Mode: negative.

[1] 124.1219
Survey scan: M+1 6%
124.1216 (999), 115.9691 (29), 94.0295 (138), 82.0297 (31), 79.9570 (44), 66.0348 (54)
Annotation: No formula scored well. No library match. Retention 8.0 min. Collision energy 35.

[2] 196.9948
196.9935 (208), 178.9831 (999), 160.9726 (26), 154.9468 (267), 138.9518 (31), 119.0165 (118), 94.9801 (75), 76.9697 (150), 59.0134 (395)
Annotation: Reads as inorganic or metal-containing ion. This scan alone may not settle the call. Estimated probability 0.78. Retention 8.0 min. Collision energy 35.

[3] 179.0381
154.9470 (29), 96.9692 (99), 78.9587 (93), 71.0136 (22), 59.0135 (999, C2H3O2-)
Annotation: Ion formula probably C6H11O4S-. Estimated probability 0.54. The spectrum may be mixed. Retention 8.0 min. Collision energy 35.

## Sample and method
Organism or sample type: Homo sapiens
Acquired on: Thermo Orbitrap Fusion Lumos Tribrid
Study design: Pre-infusion CD19 CAR-T cell products from leukemia patients were profiled by untargeted metabolomics. The design compares products from patients with long-term versus short-term clinical response.
Clinical group: leukemia
Material: pre-infusion CD19 CAR-T cells
Method: HILIC negative mode
Run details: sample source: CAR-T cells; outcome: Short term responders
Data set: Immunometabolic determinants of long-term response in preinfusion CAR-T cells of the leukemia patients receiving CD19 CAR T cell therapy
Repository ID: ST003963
